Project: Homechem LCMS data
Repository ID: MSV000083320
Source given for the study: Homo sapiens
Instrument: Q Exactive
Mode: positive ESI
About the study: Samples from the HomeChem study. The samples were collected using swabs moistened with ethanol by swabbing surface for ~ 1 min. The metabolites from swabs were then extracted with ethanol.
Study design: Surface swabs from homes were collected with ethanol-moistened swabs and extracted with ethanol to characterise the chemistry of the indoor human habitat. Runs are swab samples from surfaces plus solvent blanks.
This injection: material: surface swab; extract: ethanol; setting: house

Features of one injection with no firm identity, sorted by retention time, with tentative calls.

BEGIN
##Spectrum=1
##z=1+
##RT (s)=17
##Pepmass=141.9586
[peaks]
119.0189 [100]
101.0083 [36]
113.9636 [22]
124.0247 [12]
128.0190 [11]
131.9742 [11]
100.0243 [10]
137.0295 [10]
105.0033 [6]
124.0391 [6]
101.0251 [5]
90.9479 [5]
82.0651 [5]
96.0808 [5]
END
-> Reads as inorganic or metal-containing ion. This scan alone may not settle the call. Confidence 0.78.

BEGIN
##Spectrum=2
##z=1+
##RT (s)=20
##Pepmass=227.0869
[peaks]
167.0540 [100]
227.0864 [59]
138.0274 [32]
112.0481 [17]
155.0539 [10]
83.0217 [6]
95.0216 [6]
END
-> Reads as siloxane background ion. Confidence 0.95.

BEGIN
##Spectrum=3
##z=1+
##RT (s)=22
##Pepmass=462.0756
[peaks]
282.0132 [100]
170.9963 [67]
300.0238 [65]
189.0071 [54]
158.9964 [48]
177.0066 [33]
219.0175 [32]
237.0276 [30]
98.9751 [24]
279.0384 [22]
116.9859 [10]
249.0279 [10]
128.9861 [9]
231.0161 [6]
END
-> Precursor loses C6H10O5 to 300.0238, C6H12O6 to 282.0132.

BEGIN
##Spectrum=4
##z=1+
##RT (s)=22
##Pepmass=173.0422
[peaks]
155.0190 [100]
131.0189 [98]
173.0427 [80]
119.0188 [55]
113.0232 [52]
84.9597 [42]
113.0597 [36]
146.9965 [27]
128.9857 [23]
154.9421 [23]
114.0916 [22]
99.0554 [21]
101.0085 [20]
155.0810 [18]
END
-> Small ions: 99.0554 C4H7N2O+.

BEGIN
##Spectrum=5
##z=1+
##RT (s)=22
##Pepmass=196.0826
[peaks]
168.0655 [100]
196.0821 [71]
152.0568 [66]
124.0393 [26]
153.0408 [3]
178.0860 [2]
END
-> Composition C7H10N5O2+; not identified further. This scan alone may not settle the call.

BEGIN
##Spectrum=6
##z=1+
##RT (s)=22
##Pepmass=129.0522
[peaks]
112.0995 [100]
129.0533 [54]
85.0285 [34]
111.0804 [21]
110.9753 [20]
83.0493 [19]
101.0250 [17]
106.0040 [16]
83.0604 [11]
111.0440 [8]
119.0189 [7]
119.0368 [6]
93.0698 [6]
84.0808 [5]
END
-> Small ions: 85.0285 C4H5O2+, 83.0604 C4H7N2+.

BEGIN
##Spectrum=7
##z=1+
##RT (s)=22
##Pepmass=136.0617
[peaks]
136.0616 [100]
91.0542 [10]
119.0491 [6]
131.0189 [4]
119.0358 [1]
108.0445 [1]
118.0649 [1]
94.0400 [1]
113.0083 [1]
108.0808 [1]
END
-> Composition C5H6N5+; not identified further.

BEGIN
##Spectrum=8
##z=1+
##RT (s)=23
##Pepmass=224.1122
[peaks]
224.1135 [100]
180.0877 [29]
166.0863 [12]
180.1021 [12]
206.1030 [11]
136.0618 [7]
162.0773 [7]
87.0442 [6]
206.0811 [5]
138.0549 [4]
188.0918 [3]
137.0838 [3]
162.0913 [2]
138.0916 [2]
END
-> Best ion formula, uncertain: C8H18NO6+. This scan alone may not settle the call.

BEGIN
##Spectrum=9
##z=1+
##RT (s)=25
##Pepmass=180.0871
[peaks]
180.0877 [100] (C7H10N5O+ precursor)
136.0618 [42] (C5H6N5+ (C2H4O lost))
162.0913 [14]
134.0964 [6]
94.0651 [3]
87.0442 [3]
148.0476 [3]
137.0835 [3]
108.0807 [3]
162.0771 [3] (C7H8N5+ (H2O lost))
121.0886 [2]
120.0522 [2]
120.0806 [2]
100.0242 [1]
END
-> Best ion formula, uncertain: C7H10N5O+. Confidence 0.61.
Candidates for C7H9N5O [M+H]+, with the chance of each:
- 2-(6-aminopurin-9-yl)ethanol, Nc1ncnc2c1ncn2CCO (0.29)
- 2-(6-imino-7H-purin-1-yl)ethanol, N=c1c2[nH]cnc2ncn1CCO (0.11)
- not listed (0.60)

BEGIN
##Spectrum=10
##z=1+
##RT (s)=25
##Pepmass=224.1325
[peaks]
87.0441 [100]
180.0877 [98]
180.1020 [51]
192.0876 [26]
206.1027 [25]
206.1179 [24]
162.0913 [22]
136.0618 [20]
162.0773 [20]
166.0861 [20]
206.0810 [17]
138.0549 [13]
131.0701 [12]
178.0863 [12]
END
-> Unknown.

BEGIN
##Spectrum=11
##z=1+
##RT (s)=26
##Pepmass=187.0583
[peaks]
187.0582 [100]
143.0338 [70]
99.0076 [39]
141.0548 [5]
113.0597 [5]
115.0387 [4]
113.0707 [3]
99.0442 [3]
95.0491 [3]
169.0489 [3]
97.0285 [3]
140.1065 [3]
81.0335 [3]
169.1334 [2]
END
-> Small ions: 141.0548 C7H9O3+, 115.0387 C5H7O3+, 113.0597 C6H9O2+, 99.0076 C4H3O3+. Formula candidates: C6H12NaO5+ 0.19.

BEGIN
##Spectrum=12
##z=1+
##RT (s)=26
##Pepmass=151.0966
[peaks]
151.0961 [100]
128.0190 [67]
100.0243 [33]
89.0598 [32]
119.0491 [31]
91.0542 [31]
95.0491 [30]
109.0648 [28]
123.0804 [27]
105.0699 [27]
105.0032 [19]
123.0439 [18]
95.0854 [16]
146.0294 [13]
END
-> Best ion formula, uncertain: C6H15O4+.

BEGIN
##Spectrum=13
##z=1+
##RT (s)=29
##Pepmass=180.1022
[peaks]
180.1017 [100] (C10H14NO2+ precursor)
162.0910 [11] (C10H12NO+ (H2O lost))
136.0616 [7]
122.0600 [5] (C7H8NO+ (C3H6O lost))
134.0963 [3] (C9H12N+ (CH2O2 lost))
136.0755 [2] (C8H10NO+ (C2H4O lost))
131.0553 [2]
137.0834 [2] (C8H11NO+•)
175.0452 [2]
162.0774 [2]
110.0601 [1] (C6H8NO+ (C4H6O lost))
152.0702 [1] (C8H10NO2+ (C2H4 lost))
149.0662 [1]
94.0652 [1] (C6H8N+ (C4H6O2 lost))
END
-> Likely formula C10H13NO2 ([M+H]+, ion C10H14NO2+). Confidence 0.74.

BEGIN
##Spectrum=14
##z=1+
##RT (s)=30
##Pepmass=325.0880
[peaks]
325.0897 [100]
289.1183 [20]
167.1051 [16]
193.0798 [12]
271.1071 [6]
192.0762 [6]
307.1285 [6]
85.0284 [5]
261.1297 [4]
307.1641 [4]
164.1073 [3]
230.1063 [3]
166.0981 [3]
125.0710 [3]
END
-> Best ion formula, uncertain: C13H18NaO8+.

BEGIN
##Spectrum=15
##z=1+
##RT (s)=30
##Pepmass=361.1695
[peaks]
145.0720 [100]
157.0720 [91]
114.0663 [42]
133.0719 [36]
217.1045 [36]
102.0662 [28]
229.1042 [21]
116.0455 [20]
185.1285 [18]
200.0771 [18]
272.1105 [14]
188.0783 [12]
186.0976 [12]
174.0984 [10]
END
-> Small ions: 114.0663 C4H8N3O+, 102.0662 C3H8N3O+. Formula candidates: C18H25N4O2S+ 0.14.

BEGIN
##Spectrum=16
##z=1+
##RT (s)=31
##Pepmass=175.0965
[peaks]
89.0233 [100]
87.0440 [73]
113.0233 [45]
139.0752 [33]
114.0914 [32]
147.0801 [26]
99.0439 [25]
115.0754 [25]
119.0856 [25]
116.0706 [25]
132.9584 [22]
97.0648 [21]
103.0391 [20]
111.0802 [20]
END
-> Precursor loses 2 H2O to 139.0752, C2H4O2 to 115.0754, CH2O2 + H2O to 111.0802. Small ions: 116.0706 C5H10NO2+, 115.0754 C6H11O2+, 114.0914 C6H12NO+, 111.0802 C7H11O+, 103.0391 C4H7O3+, 99.0439 C5H7O2+, 97.0648 C6H9O+, 89.0233 C3H5O3+, 87.0440 C4H7O2+.

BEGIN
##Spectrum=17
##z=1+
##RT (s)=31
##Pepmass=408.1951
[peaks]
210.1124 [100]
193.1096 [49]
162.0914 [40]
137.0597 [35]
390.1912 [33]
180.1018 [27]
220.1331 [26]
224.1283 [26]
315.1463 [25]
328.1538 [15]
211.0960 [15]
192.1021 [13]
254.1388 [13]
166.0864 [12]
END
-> Formula candidates: C20H30N3O4S+ 0.41.

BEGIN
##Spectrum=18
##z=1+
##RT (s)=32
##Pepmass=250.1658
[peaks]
134.0811 [100] (C5H12NO3+)
250.1656 [65] (C11H24NO5+ precursor)
232.1333 [53]
204.1380 [16]
116.0705 [13] (C5H10NO2+)
190.1223 [9]
144.0654 [9]
101.0598 [9] (C5H9O2+)
136.0617 [7]
214.1226 [7]
164.1071 [6] (C10H14NO+ (CH10O4 lost))
87.0443 [5] (C4H7O2+)
120.0811 [5] (C8H10N+)
232.1543 [5] (C11H22NO4+ (H2O lost))
END
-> Best ion formula, uncertain: C11H24NO5+. This scan alone may not settle the call. Confidence 0.69.

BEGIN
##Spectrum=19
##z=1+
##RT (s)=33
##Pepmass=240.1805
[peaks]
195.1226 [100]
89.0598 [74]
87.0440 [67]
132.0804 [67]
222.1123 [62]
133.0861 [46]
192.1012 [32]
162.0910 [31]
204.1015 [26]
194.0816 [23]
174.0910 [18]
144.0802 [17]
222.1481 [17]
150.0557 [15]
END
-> Best ion formula, uncertain: C10H26NO5+.

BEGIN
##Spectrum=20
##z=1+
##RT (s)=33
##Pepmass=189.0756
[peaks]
99.0440 [100] (C5H7O2+ (C3H6O3 lost))
189.0756 [22] (C8H13O5+ precursor)
145.0495 [21] (C6H9O4+ (C2H4O lost))
101.0233 [4] (C4H5O3+ (C4H8O2 lost))
END
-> Best ion formula, uncertain: C8H13O5+. Confidence 0.76.
Candidates, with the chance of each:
- 1,4,7-trioxacycloundecane-8,11-dione, O=C1CCC(=O)OCCOCCO1 as [M+H]+ (0.30)
- bis(2-hydroxyethyl) butanedioate, O=C(CCC(=O)OCCO)OCCO as [M+H-H2O]+ (0.09)
- not listed (0.61)

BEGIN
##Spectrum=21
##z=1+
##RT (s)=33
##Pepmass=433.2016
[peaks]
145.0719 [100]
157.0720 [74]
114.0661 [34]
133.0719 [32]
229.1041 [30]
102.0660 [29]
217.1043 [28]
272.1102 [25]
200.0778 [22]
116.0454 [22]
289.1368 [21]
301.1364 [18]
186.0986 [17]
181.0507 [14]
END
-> Small ions: 114.0661 C4H8N3O+, 102.0660 C3H8N3O+. Formula candidates: C20H29N6O3S+ 0.22.

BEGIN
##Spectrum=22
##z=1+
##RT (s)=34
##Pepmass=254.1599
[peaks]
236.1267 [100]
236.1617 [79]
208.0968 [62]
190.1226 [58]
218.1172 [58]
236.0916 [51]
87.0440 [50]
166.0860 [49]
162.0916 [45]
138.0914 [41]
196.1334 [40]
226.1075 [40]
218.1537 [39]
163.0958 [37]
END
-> Precursor loses C3H9NO2 to 163.0958.

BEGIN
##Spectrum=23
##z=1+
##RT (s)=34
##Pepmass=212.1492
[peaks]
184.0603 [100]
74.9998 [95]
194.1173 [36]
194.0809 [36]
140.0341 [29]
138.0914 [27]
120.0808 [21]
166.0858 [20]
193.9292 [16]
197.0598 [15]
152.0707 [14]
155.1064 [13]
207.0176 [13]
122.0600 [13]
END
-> Unassigned.

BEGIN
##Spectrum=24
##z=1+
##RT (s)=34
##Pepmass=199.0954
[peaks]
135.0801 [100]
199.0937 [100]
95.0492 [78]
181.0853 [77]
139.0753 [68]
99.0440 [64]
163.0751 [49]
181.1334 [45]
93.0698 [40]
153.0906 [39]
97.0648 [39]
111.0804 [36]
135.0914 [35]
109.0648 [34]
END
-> Precursor loses H2O to 181.0853, 2 H2O to 163.0751, C2H4O2 to 139.0753, CH2O2 + H2O to 135.0801. Small ions: 135.0914 C8H11N2+, 111.0804 C7H11O+, 109.0648 C7H9O+, 99.0440 C5H7O2+, 97.0648 C6H9O+, 95.0492 C6H7O+, 93.0698 C7H9+.

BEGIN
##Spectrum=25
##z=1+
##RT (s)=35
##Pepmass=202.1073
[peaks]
113.0596 [100] (C6H9O2+ (C3H7NO2 lost))
156.1383 [91]
202.1069 [87] (C9H16NO4+ precursor)
99.0440 [70] (C5H7O2+)
86.0601 [51] (C4H8NO+)
184.0963 [49] (C9H14NO3+ (H2O lost))
87.0441 [44] (C4H7O2+)
88.0392 [37] (C3H6NO2+)
144.1014 [36] (C7H14NO2+ (C2H2O2 lost))
98.0600 [26] (C5H8NO+)
112.0756 [23] (C6H10NO+ (C3H6O3 lost))
184.1332 [23]
142.0861 [22] (C7H12NO2+ (C2H4O2 lost))
124.0756 [22] (C7H10NO+ (C2H6O3 lost))
END
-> Likely formula C9H15NO4 ([M+H]+, ion C9H16NO4+). Confidence 0.77.
Candidates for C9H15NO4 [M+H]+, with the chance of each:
- 4-(4-oxopentanoylamino)butanoic acid, CC(=O)CCC(=O)NCCCC(=O)O (0.15)
- not listed (0.85)

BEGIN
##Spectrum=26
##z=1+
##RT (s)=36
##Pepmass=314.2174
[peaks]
83.0492 [100] (C5H7O+)
269.1596 [79] (C11H25O7+ (C2H7N lost))
127.0753 [59] (C7H11O2+)
87.0442 [21] (C4H7O2+)
89.0597 [19] (C4H9O2+)
251.1488 [18] (C11H23O6+ (C2H9NO lost))
115.0754 [16] (C6H11O2+)
101.0595 [16] (C5H9O2+)
145.0855 [10] (C7H13O3+)
179.0700 [8]
296.1858 [7]
256.1577 [6]
113.0599 [6] (C6H9O2+)
99.0442 [6] (C5H7O2+)
END
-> Best ion formula, uncertain: C13H32NO7+. Confidence 0.68.

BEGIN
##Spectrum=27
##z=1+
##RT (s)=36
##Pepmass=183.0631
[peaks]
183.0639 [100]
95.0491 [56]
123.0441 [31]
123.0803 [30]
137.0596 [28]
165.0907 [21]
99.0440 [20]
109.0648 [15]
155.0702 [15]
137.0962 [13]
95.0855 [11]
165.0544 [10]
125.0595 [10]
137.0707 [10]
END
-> Small ions: 137.0707 C7H9N2O+, 123.0803 C8H11O+, 99.0440 C5H7O2+.

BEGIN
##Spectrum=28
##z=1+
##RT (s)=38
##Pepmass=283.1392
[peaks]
83.0492 [100] (C5H7O+)
209.0861 [57]
121.0284 [39] (C7H5O2+)
101.0596 [36] (C5H9O2+)
103.0390 [33] (C4H7O3+)
237.0809 [32]
237.1200 [32]
89.0597 [30] (C4H9O2+)
265.1572 [28]
127.0752 [27] (C7H11O2+)
133.0496 [22] (C5H9O4+)
113.0597 [21] (C6H9O2+)
99.0442 [20] (C5H7O2+)
219.1137 [19]
END
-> Likely formula C11H22O8 ([M+H]+, ion C11H23O8+). This ion alone may not settle the call. Confidence 0.78.

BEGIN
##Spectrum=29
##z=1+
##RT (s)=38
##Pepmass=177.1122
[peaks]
97.0648 [100] (C6H9O+ (C2H8O3 lost))
141.0909 [72] (C8H13O2+ (2 H2O lost))
131.0857 [17]
83.0492 [13] (C5H7O+ (C3H10O3 lost))
149.0963 [12]
123.0801 [12] (C8H11O+ (3 H2O lost))
129.0547 [11] (C6H9O3+ (C2H8O lost))
149.0600 [11]
117.1102 [10]
159.0800 [10]
85.0285 [10] (C4H5O2+ (C4H12O2 lost))
135.0803 [10]
121.0647 [9]
93.0700 [8] (C7H9+ (CH8O4 lost))
END
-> Likely formula C8H16O4 ([M+H]+, ion C8H17O4+). Confidence 0.79.
